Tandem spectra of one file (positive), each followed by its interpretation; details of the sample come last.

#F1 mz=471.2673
{"peaks": {"98.980": 6, "121.098": 4, "123.038": 4, "123.119": 3, "135.117": 4, "145.103": 3, "155.008": 8, "159.114": 8, "163.142": 3, "173.133": 4, "175.143": 3, "178.053": 4, "179.102": 3, "183.121": 4, "189.165": 3, "196.059": 9, "201.162": [7, "C15H21+"], "205.122": 3, "209.082": 4, "213.161": 4, "219.171": 6, "247.057": 4, "299.257": [100, "C18H35O3+"], "300.262": 15, "301.260": 4, "311.253": 3, "393.284": 3, "407.336": 5}}
Which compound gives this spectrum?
Likely the lipid LPG 15:0 (C21H43O9P, [M+H]+). Confidence 0.76. RT = 296 s

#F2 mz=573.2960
{"peaks": {"98.982": 4, "155.011": 13, "239.237": 3, "313.273": [100, "C19H37O3+"], "314.277": 18}}
Best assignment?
Likely the lipid LPI 16:0 (C25H49O12P, [M+H]+). Confidence 0.74. RT = 304 s

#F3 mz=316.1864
{"peaks": {"86.095": 4, "112.075": [14, "C6H10NO+"], "135.043": [100, "C8H7O2+"], "136.045": 12, "168.136": 4, "183.081": 3, "187.076": [5, "C12H11O2+"], "194.153": [7, "C12H20NO+"], "213.090": 3, "316.189": [4, "precursor"]}}
What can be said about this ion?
Likely formula C19H25NO3 ([M+H]+, ion C19H26NO3+). Confidence 0.71. RT = 306 s

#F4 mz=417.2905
{"peaks": {"95.086": [7, "C7H11+"], "97.103": [9, "C7H13+"], "106.049": [39, "C3H8NO3+"], "107.087": [7, "C8H11+"], "109.101": [9, "C8H13+"], "111.081": [5, "C7H11O+"], "116.033": [32, "C4H6NO3+"], "117.035": 5, "119.083": [7, "C4H11N2O2+"], "121.102": [12, "C9H13+"], "123.113": 5, "135.117": [12, "C10H15+"], "145.060": [100, "C5H9N2O3+"], "149.133": [7, "C11H17+"], "159.117": [13, "C12H15+"], "161.130": [10, "C7H17N2O2+"], "163.067": 15, "164.151": 5, "219.208": [12, "C11H27N2O2+"], "237.219": [65, "C16H29O+"], "238.226": 8, "241.198": [5, "C18H25+"], "266.246": [42, "C17H32NO+"], "267.251": 8, "284.262": 5, "381.265": 5, "399.287": [5, "C21H39N2O5+ (H2O lost)"], "399.321": 6}}
Annotation?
Likely formula C21H40N2O6 ([M+H]+, ion C21H41N2O6+). Confidence 0.87. RT = 316 s.
Ranked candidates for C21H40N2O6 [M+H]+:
  CCCCCCCCCCCCCC(O)CC(=O)NCC(=O)NC(CO)C(=O)O (in silico): 0.17
  CC(C)CCCCCCCCCCC(O)CC(=O)NCC(=O)NC(CO)C(=O)O (in silico): 0.05
  other: 0.78

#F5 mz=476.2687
{"peaks": {"95.086": 3, "120.964": 11, "165.090": 37, "172.950": 4, "176.990": 5, "190.962": 11, "195.002": [22, "C3H9NaO6P+"], "205.122": [6, "C13H17O2+"], "228.983": 5, "246.990": 4, "255.214": 4, "256.213": 3, "257.243": 4, "308.946": 12, "313.273": [60, "C19H37O3+"], "314.275": 14, "326.956": 6, "353.265": [7, "C19H38NaO4+"], "413.323": 6, "415.220": [12, "C19H37NaO6P+ (C2H7NO lost)"], "416.225": 4, "431.181": 4, "433.232": [100, "C19H39NaO7P+ (C2H5N lost)"], "434.236": 18, "449.195": 11, "450.199": 4, "467.207": 5, "476.273": [6, "precursor"]}}
Which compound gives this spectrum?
Likely the lipid LPE 16:0 (C21H44NO7P, [M+Na]+). Confidence 0.89. RT = 334 s

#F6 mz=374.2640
{"peaks": {"91.051": 3, "107.048": [8, "C7H7O+"], "123.043": [100, "C7H7O2+"], "124.046": 6, "131.047": 4, "133.063": 3, "137.060": [4, "C8H9O2+"], "145.064": [5, "C10H9O+"], "147.078": 4, "149.057": 11, "163.075": [14, "C10H11O2+"], "177.090": [4, "C11H13O2+"], "301.179": [7, "C19H25O3+ (C4H11N lost)"], "374.267": [19, "precursor"]}}
What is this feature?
Ion formula probably C23H36NO3+. Confidence 0.78. RT = 337 s

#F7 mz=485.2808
{"peaks": {"98.983": [8, "H4O4P+"], "155.010": [10, "C3H8O5P+"], "173.021": 6, "257.247": 3, "313.273": [100, "C19H37O3+"], "314.276": 23}}
What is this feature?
Likely the lipid LPG 16:0 (C22H45O9P, [M+H]+). Confidence 0.89. RT = 341 s

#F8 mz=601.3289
{"peaks": {"98.984": [8, "H4O4P+"], "109.027": 3, "155.009": [13, "C3H8O5P+"], "155.071": [5, "C8H11O3+"], "173.018": 9, "261.036": 5, "267.273": 3, "341.304": [100, "C21H41O3+"], "342.273": 4, "342.312": 21, "343.316": 4, "412.321": 4}}
Identity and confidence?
Likely the lipid LPI 18:0 (C27H53O12P, [M+H]+). Confidence 0.78. RT = 377 s

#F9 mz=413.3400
{"peaks": {"84.079": 5, "123.079": [7, "C8H11O+"], "130.084": 4, "135.079": [6, "C9H11O+"], "145.100": 3, "151.075": [100, "C9H11O2+"], "152.076": 5, "163.075": 3, "165.091": 3, "177.090": [18, "C11H13O2+"], "191.106": [47, "C12H15O2+"], "192.109": 4, "203.107": [5, "C13H15O2+"], "205.124": [17, "C13H17O2+"], "206.126": 3, "219.137": [4, "C14H19O2+"]}}
Best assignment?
Likely formula C28H44O2 ([M+H]+, ion C28H45O2+). Class: Prenol lipids. A better scan would help confirm this. Confidence 0.71. RT = 409 s.
Ranked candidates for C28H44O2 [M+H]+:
  CC(C)=CCCC(C)CCCC(C)=CCCC1(C)CCc2cc(O)c(C)c(C)c2O1: 0.33
  CC(=CCCC1(C)CCc2c(C)c(O)cc(C)c2O1)CCC=C(C)CCCC(C)C: 0.17
  other: 0.50

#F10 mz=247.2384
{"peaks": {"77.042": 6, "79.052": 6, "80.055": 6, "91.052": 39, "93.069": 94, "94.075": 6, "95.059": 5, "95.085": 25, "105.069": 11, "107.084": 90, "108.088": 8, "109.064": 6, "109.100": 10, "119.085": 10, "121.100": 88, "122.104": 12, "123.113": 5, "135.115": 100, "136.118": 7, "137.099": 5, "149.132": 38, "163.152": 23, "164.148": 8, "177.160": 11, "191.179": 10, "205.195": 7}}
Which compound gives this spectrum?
Ion formula probably C16H32Na+. Confidence 0.82. RT = 426 s

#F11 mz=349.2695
{"peaks": {"109.063": [6, "C7H9O+"], "123.080": [12, "C8H11O+"], "179.142": [100, "C12H19O+"], "180.145": 17, "349.274": [6, "precursor"]}}
Best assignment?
[M+H]+ of C22H36O3; a weak lead is 12,15-Epoxy-13,14-dimethyleicosa-10,12,14-trienoic acid, CCCCCc1oc(C=CCCCCCCCCC(=O)O)c(C)c1C or something close to it. Confidence 0.51. RT = 430 s.
Ranked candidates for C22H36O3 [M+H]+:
  12,15-Epoxy-13,14-dimethyleicosa-10,12,14-trienoic acid, CCCCCc1oc(C=CCCCCCCCCC(=O)O)c(C)c1C: 0.31
  10-(4-octylfuran-3-yl)dec-8-enoic acid, CCCCCCCCc1cocc1CC=CCCCCCCC(=O)O: 0.04
  other: 0.65

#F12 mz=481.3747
{"peaks": {"91.051": [7, "C2H7N2O2+"], "127.073": 5, "137.097": [6, "C9H13O+"], "144.079": [100, "C10H10N+"], "145.084": 14, "156.081": [7, "C11H10N+"], "162.045": 5, "163.074": [6, "C10H11O2+"], "165.057": 7, "165.091": [68, "C10H13O2+"], "166.088": [6, "C9H12NO2+"], "169.099": [6, "C13H13+"], "174.091": [9, "C11H12NO+"], "177.087": 7, "181.082": 9, "203.015": 8, "203.119": [15, "C12H15N2O+"], "204.119": 6, "205.123": [6, "C13H17O2+"], "225.086": 9, "267.252": 5, "299.128": 5, "319.258": 9, "321.279": [22, "C21H37O2+"], "327.160": 5, "373.228": 5, "395.252": 7, "479.322": 6}}
Best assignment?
Ion formula probably C31H49N2O2+. A better scan would help confirm this. Confidence 0.67. RT = 444 s

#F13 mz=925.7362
{"peaks": {"165.090": [100, "C10H13O2+"], "166.096": 15, "355.218": 3, "427.353": [7, "C29H47O2+"], "445.364": [17, "C29H49O3+"], "446.379": 7, "484.350": 9, "485.357": [7, "C31H49O4+"], "486.375": 4, "922.009": 4, "923.025": 4}}
What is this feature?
Ion formula probably C58H101O8+. Class: Prenol lipids. Confidence 0.80. RT = 458 s.
Ranked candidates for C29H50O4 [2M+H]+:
  Cc1c(C)c2c(c(C)c1O)CCC(C)(CCCC(C)CCCC(C)(O)CCCC(C)(C)O)O2: 0.24
  CC1=C(C)C(=O)C(CCC(C)(O)CCCC(C)CCCC(C)CCCC(C)CO)=C(C)C1=O: 0.10
  CC1=C(C)C(=O)C(CCC(C)(O)CCCC(C)CCCC(C)CCCC(C)(C)O)=C(C)C1=O: 0.05
  Cc1c(C)c2c(c(C)c1O)CCC(C)(CCCC(C)CC(O)CC(C)CCCC(C)(C)O)O2: 0.04
  other: 0.57

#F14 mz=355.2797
{"peaks": {"81.068": [29, "C6H9+"], "91.054": [35, "C7H7+"], "93.069": [37, "C7H9+"], "95.084": [100, "C7H11+"], "97.100": [13, "C7H13+"], "105.069": [30, "C8H9+"], "107.084": [39, "C8H11+"], "109.099": [69, "C8H13+"], "110.103": 13, "119.084": [43, "C9H11+"], "121.099": [60, "C9H13+"], "123.116": [28, "C9H15+"], "133.102": [45, "C10H13+"], "135.115": [26, "C10H15+"], "137.131": [20, "C10H17+"], "147.116": [45, "C11H15+"], "149.132": [32, "C11H17+"], "151.148": [15, "C11H19+"], "161.132": [59, "C12H17+"], "162.136": 12, "163.149": [13, "C12H19+"], "165.162": [13, "C12H21+"], "175.149": [42, "C13H19+"], "189.163": [24, "C14H21+"], "245.225": [56, "C18H29+"], "263.238": [62, "C18H31O+ (C3H8O3 lost)"], "264.241": 16, "337.272": [13, "C21H37O3+ (H2O lost)"]}}
Identity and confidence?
Likely formula C21H38O4 ([M+H]+, ion C21H39O4+). Confidence 0.93. RT = 487 s

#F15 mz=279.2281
{"peaks": {"79.053": [12, "C6H7+"], "81.069": [18, "C6H9+"], "91.051": 6, "93.069": [14, "C7H9+"], "95.083": 100, "96.076": 7, "97.063": [5, "C6H9O+"], "105.066": 9, "107.085": [30, "C8H11+"], "109.098": 39, "110.102": 7, "119.084": [9, "C9H11+"], "121.102": [24, "C9H13+"], "123.076": 6, "123.118": [7, "C9H15+"], "131.086": [21, "C10H11+"], "133.099": [13, "C10H13+"], "135.116": [10, "C10H15+"], "136.121": 5, "145.103": 8, "147.117": [7, "C11H15+"], "149.021": 5, "149.097": [11, "C10H13O+"], "159.116": 6, "161.133": [5, "C12H17+"], "173.132": 10, "187.148": 8, "219.063": 6}}
Best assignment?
Ion formula probably C18H31O2+. Confidence 0.80. RT = 493 s

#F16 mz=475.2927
{"peaks": {"105.070": 3, "133.104": 3, "149.096": [5, "C10H13O+"], "165.089": 11, "178.052": 4, "201.128": [5, "C14H17O+"], "205.118": 6, "212.093": 3, "251.047": 100, "252.049": 16, "253.050": 3, "269.062": 4, "307.062": 5, "307.108": [86, "C16H20O4P+"], "308.112": 20, "363.174": [51, "C20H28O4P+"], "364.175": 18, "365.176": 7, "419.233": [5, "C24H36O4P+ (C4H8 lost)"]}}
What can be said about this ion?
Likely formula C28H43O4P ([M+H]+, ion C28H44O4P+). Class: Organic phosphoric acids and derivatives. Confidence 0.87. RT = 493 s.
Ranked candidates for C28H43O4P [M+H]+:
  bis(2,4-ditert-butylphenyl) hydrogen phosphate, CC(C)(C)c1ccc(OP(=O)(O)Oc2ccc(C(C)(C)C)cc2C(C)(C)C)c(C(C)(C)C)c1: 0.30
  bis(2,6-ditert-butylphenyl) hydrogen phosphate, CC(C)(C)c1cccc(C(C)(C)C)c1OP(=O)(O)Oc1c(C(C)(C)C)cccc1C(C)(C)C: 0.07
  CC(C)(C)CC(C)(C)c1ccc(OP(=O)(O)Oc2ccc(C(C)(C)CC(C)(C)C)cc2)cc1: 0.04
  bis(3,5-ditert-butylphenyl) hydrogen phosphate, CC(C)(C)c1cc(OP(=O)(O)Oc2cc(C(C)(C)C)cc(C(C)(C)C)c2)cc(C(C)(C)C)c1: 0.03
  other: 0.56

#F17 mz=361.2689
{"peaks": {"81.033": [9, "C5H5O+"], "91.052": [24, "C7H7+"], "93.067": 10, "95.047": 100, "95.084": [19, "C7H11+"], "103.054": [6, "C8H7+"], "105.072": 6, "107.048": [30, "C7H7O+"], "109.101": [14, "C8H13+"], "117.069": [20, "C9H9+"], "118.074": 7, "119.084": [11, "C9H11+"], "121.098": 11, "131.086": [14, "C10H11+"], "135.082": [11, "C9H11O+"], "137.092": 7, "143.084": [10, "C11H11+"], "145.066": [6, "C10H9O+"], "145.099": [12, "C11H13+"], "147.115": [15, "C11H15+"], "159.117": [8, "C12H15+"], "161.130": [8, "C12H17+"], "171.114": 17, "185.131": [12, "C14H17+"], "205.159": [13, "C14H21O+"], "268.302": 12, "283.241": [10, "C21H31+ (C2H6O3 lost)"], "301.251": [7, "C21H33O+ (C2H4O2 lost)"]}}
Identity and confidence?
Ion formula C23H37O3+; adduct and structure open. Confidence 0.99. RT = 527 s

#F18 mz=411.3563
{"peaks": {"95.084": [32, "C7H11+"], "105.068": [27, "C8H9+"], "107.084": [40, "C8H11+"], "109.100": [72, "C8H13+"], "119.084": [47, "C9H11+"], "121.100": [40, "C9H13+"], "123.115": [30, "C9H15+"], "133.100": [77, "C10H13+"], "135.116": [51, "C10H15+"], "145.101": [28, "C11H13+"], "147.116": [49, "C11H15+"], "149.131": [46, "C11H17+"], "159.115": 26, "161.133": [66, "C12H17+"], "163.146": 25, "173.133": [30, "C13H17+"], "175.147": [85, "C13H19+"], "177.164": [45, "C13H21+"], "187.148": [46, "C14H19+"], "189.163": [71, "C14H21+"], "191.179": [52, "C14H23+"], "201.164": [49, "C15H21+"], "203.178": [100, "C15H23+"], "215.180": [33, "C16H23+"], "217.197": [32, "C16H25+"], "243.211": [25, "C18H27+"], "257.228": [21, "C19H29+"], "393.351": [23, "C29H45+ (H2O lost)"]}}
Annotation?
Likely formula C29H46O ([M+H]+, ion C29H47O+). Class: Prenol lipids. Confidence 0.83. RT = 559 s.
Ranked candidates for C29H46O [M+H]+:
  CC1(C)CCC2CCC3(C)C(=CCC4C5(C)CCC(=O)C(C)(C)C5CCC43C)C2C1: 0.16
  CC1CCC2(C)CCC3(C)C(=CCC4C5(C)CCC(=O)C(C)C5CCC43C)C2C1C: 0.03
  other: 0.81

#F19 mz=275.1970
{"peaks": {"109.062": 13, "137.059": [100, "C8H9O2+"], "138.062": 11}}
What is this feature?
Likely formula C18H26O2 ([M+H]+, ion C18H27O2+). Confidence 0.79. RT = 594 s

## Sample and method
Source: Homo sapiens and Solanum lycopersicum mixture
Acquired on: maXis
Sample metadata: extract: 70/30 methanol/water, SPE Oasis HLB; serum percent: 0; material: mixture of human serum (NIST SRM 1950), human fecal extracts and tomato seedling extract
Project: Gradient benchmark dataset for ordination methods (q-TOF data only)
